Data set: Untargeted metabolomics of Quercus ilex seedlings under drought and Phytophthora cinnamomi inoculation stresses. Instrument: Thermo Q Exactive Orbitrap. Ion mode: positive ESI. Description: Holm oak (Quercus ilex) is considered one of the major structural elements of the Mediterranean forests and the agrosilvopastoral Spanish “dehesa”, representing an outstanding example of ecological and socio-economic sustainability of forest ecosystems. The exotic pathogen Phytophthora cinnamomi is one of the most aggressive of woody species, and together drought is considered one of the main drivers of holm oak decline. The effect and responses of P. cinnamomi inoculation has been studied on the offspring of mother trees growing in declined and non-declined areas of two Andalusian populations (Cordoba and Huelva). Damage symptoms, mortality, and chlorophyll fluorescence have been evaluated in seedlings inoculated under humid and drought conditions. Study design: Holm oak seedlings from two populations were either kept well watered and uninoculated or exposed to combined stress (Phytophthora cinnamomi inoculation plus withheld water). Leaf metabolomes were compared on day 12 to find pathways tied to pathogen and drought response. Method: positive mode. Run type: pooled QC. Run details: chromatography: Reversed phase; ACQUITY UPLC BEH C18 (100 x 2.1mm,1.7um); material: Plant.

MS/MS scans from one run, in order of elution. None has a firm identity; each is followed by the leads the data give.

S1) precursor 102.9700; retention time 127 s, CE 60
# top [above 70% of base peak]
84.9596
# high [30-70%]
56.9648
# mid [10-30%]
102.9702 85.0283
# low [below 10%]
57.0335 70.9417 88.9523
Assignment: Reads as inorganic or metal-containing ion. This scan alone may not settle the call. The spectrum may be mixed.

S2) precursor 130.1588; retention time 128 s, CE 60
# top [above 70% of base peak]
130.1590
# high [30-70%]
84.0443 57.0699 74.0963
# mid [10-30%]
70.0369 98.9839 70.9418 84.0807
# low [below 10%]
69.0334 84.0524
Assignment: Ion formula probably C8H20N+.

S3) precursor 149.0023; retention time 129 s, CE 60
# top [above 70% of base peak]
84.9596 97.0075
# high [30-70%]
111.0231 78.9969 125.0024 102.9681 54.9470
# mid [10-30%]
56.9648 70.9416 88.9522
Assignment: Probably not a sample metabolite as such: calcium adduct ion, CaC5H5N2O+. This scan alone may not settle the call. The spectrum may be mixed.

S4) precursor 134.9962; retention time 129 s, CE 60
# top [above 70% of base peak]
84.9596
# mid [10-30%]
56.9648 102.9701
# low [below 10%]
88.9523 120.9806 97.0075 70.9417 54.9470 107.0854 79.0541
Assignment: Probably not a sample metabolite as such: calcium adduct ion, CaC2H7O4+.

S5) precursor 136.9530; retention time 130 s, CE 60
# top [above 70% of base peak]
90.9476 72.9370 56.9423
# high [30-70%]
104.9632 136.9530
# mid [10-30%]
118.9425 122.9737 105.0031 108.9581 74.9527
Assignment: Reads as inorganic or metal-containing ion. The spectrum may be mixed.

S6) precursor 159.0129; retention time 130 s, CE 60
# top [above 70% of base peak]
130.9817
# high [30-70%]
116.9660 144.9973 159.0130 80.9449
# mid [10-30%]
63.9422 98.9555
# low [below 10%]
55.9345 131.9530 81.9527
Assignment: Reads as inorganic or metal-containing ion.

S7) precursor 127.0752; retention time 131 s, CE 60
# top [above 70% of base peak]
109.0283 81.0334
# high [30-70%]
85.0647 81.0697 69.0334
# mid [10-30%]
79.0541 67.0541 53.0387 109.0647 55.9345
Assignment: The ion is C7H11O2+. The spectrum may be mixed.
Annotated peaks: 53.0387: C4H5+ (C3H6O2 lost); 67.0541: C5H7+ (C2H4O2 lost); 69.0334: C4H5O+ (C3H6O lost); 79.0541: C6H7+ (CH4O2 lost); 81.0334: C5H5O+ (C2H6O lost); 81.0697: C6H9+ (CH2O2 lost); 85.0647: C5H9O+ (C2H2O lost); 109.0647: C7H9O+ (H2O lost)

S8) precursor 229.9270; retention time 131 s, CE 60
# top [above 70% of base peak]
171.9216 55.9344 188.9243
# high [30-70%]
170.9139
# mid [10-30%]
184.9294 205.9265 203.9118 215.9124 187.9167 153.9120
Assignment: Reads as inorganic or metal-containing ion.
